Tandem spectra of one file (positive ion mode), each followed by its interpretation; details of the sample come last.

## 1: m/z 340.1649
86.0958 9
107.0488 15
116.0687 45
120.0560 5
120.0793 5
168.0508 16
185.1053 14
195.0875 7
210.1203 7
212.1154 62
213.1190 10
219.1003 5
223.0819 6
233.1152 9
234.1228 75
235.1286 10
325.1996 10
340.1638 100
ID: Ion C19H22N3O3+, likely [M+H]+ of C19H21N3O3; structure open. This scan alone may not settle the call. RT = 171 s.
Assigned peaks: 340.1638 = C19H22N3O3+ (precursor) | 234.1228 = C12H16N3O2+ | 219.1003 = C13H15O3+ | 185.1053 = C12H13N2+ | 120.0793 = C8H10N+ | 120.0560 = C6H6N3+ | 116.0687 = C5H10NO2+ | 107.0488 = C7H7O+ | 86.0958 = C5H12N+

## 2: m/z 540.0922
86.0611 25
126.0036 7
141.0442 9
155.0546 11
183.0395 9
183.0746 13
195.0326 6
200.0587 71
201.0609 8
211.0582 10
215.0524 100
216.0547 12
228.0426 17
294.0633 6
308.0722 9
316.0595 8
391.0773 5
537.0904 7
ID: Ion formula probably C22H26N3O7S3+. RT = 155 s.
Structure candidates for C22H25N3O7S3 [M+H]+, most likely first: CN(C)S(=O)(=O)c1cc(O)c2ccc3c(S(=O)(=O)N(C)C)cc(S(=O)(=O)N(C)C)c4ccc1c2c34: 0.21 | not listed: 0.79
Assigned peaks: 200.0587 = C5H14NO5S+ | 195.0326 = C6H11O5S+ | 183.0746 = C8H11N2O3+ | 183.0395 = C7H7N2O4+ | 155.0546 = C4H11O6+ | 141.0442 = C9H5N2+ | 86.0611 = C4H8NO+

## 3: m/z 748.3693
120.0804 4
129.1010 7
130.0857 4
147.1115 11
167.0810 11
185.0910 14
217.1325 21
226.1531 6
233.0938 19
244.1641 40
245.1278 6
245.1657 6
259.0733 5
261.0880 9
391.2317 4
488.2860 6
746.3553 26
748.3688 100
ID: Likely CSCCC(NC(=O)C(N)CCC(=O)O)C(=O)N1CCCC1C(=O)NC(Cc1ccccc1)C(=O)N1CCCC1C(=O)NC(CCCCN)C(=O)O or a close isomer (C35H53N7O9S, [M+H]+). Class: Polypeptides. RT = 145 s.
Structure candidates for C35H53N7O9S [M+H]+, most likely first: CSCCC(NC(=O)C(N)CCC(=O)O)C(=O)N1CCCC1C(=O)NC(Cc1ccccc1)C(=O)N1CCCC1C(=O)NC(CCCCN)C(=O)O: 0.70 | not listed: 0.30
Assigned peaks: 748.3688 = C35H54N7O9S+ (precursor) | 245.1278 = C14H17N2O2+ | 244.1641 = C11H22N3O3+ | 217.1325 = C13H17N2O+ | 185.0910 = C8H13N2O3+ | 167.0810 = C8H11N2O2+ | 147.1115 = C6H15N2O2+ | 130.0857 = C6H12NO2+ | 129.1010 = C6H13N2O+ | 120.0804 = C8H10N+

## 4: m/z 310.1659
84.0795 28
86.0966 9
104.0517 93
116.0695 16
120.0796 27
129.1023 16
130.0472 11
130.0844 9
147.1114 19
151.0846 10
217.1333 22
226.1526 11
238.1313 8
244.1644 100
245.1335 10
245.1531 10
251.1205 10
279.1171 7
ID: Ion formula probably C16H24NO5+. May be an in-source fragment. Much of the strong signal is not assigned to this ion. RT = 143 s

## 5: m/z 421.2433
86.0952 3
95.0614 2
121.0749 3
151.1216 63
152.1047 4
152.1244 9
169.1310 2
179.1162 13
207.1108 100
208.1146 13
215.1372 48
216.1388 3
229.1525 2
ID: Ion C21H33N4O5+, likely [M+H]+ of C21H32N4O5; structure open. Class: Carboxylic acids and derivatives. RT = 175 s.
Assigned peaks: 215.1372 = C10H19N2O3+ | 207.1108 = C11H15N2O2+ | 179.1162 = C10H15N2O+ | 151.1216 = C9H15N2+

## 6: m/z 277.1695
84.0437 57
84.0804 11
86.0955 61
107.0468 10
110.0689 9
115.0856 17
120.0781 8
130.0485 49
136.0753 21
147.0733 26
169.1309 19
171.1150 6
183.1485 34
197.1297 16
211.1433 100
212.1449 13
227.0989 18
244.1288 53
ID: Low-mass fragments fit 115.0856 C5H11N2O+, 86.0955 C5H12N+, 84.0804 C5H10N+. RT = 143 s

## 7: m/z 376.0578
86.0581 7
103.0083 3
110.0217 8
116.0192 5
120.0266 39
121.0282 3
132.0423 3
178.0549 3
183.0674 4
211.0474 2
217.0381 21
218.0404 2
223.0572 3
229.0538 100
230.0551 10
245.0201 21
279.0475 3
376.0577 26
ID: No confident match or formula. RT = 156 s

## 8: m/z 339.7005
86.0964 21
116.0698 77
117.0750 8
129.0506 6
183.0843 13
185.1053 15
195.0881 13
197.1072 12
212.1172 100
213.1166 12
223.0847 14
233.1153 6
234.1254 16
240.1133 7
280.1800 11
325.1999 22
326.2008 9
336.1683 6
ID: Low-mass fragments fit 116.0698 C5H10NO2+, 86.0964 C5H12N+. RT = 173 s

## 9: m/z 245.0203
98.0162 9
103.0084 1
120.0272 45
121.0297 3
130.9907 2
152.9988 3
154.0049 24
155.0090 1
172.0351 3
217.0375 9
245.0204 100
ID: Candidate ion formulas, none certain: C8H9N2O5S+ (score 0.21, explains 86%). RT = 156 s

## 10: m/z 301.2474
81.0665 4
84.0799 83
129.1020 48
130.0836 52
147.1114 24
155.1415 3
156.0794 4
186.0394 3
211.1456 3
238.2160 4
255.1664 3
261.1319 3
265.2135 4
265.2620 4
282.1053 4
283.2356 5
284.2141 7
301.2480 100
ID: [M+H]+ of C16H32N2O3; best candidate, uncertain: Lys-C10:0, CCCCCCCCCC(=O)NC(CCCCN)C(=O)O. Class: Carboxylic acids and derivatives. RT = 177 s.
Structure candidates for C16H32N2O3 [M+H]+, most likely first: Lys-C10:0, CCCCCCCCCC(=O)NC(CCCCN)C(=O)O: 0.63 | not listed: 0.37
Assigned peaks: 301.2480 = C16H33N2O3+ (precursor) | 283.2356 = C16H31N2O2+ loss of H2O | 238.2160 = C15H28NO+ loss of CH5NO2 | 147.1114 = C6H15N2O2+ | 129.1020 = C6H13N2O+ | 84.0799 = C5H10N+

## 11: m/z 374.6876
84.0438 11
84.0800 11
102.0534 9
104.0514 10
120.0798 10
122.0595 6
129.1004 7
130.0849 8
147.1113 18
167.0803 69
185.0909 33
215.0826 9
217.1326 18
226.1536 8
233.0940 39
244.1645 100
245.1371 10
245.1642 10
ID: Low-mass fragments fit 147.1113 C6H15N2O2+, 102.0534 C4H8NO2+, 84.0800 C5H10N+. RT = 145 s

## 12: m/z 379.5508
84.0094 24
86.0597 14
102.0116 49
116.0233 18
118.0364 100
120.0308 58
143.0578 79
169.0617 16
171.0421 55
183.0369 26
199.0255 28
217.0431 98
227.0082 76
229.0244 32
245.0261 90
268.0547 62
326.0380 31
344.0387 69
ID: Low-mass fragments fit 86.0597 C4H8NO+, 84.0094 C3H2NO2+. RT = 159 s

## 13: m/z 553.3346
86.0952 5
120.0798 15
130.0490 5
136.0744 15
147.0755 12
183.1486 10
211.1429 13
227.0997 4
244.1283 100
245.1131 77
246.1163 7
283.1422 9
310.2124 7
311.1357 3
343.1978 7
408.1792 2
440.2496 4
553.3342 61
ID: Tentatively CC(C)CC(N)C(=O)N1CCCC1C(=O)NC(C(=O)N1CCCC1C(=O)NC(CCC(N)=O)C(=O)O)C(C)C or a related isomer (C26H44N6O7, [M+H]+). RT = 144 s.
Structure candidates for C26H44N6O7 [M+H]+, most likely first: CC(C)CC(N)C(=O)N1CCCC1C(=O)NC(C(=O)N1CCCC1C(=O)NC(CCC(N)=O)C(=O)O)C(C)C: 0.58 | CCC(C)C(N)C(=O)N1CCCC1C(=O)NC(C(=O)N1CCCC1C(=O)NC(CCC(N)=O)C(=O)O)C(C)C (in silico): 0.05 | not listed: 0.37
Assigned peaks: 553.3342 = C26H45N6O7+ (precursor) | 310.2124 = C16H28N3O3+ | 244.1283 = C10H18N3O4+ | 211.1429 = C11H19N2O2+ | 183.1486 = C10H19N2O+ | 147.0755 = C5H11N2O3+ | 136.0744 = C8H10NO+ | 130.0490 = C5H8NO3+ | 120.0798 = C8H10N+ | 86.0952 = C5H12N+

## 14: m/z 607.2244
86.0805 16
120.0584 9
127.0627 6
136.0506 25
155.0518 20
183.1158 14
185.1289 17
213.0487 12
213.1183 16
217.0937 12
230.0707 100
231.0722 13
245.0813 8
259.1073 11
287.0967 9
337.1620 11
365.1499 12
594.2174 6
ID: Ion formula probably C29H36N4NaO7S+. Another ion of the same compound would help confirm this. RT = 166 s.
Assigned peaks: 155.0518 = C8H11OS+ | 136.0506 = C6H6N3O+ | 120.0584 = C3H10N3S+

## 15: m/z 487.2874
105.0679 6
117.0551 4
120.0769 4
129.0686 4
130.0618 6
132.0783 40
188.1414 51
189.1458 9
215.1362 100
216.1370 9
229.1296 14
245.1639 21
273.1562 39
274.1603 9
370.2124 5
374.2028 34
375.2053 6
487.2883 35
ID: Ion C26H39N4O5+, likely [M+H]+ of C26H38N4O5; structure open. RT = 176 s.
Assigned peaks: 487.2883 = C26H39N4O5+ (precursor) | 374.2028 = C20H28N3O4+ | 370.2124 = C21H28N3O3+ | 245.1639 = C15H21N2O+ | 229.1296 = C9H17N4O3+ | 215.1362 = C10H19N2O3+ | 188.1414 = C13H18N+ | 130.0618 = C4H8N3O2+ | 129.0686 = C10H9+ | 120.0769 = C3H10N3O2+ | 117.0551 = C5H9O3+

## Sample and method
Source: Escherichia coli
Instrument: maXis 4G
Material: culture supernatant
Extract: solid-phase extraction, methanol eluate
Medium: tryptic soy broth
Study: AMG Bloom Attack
Tags: bacteria, cultures, bloom
Repository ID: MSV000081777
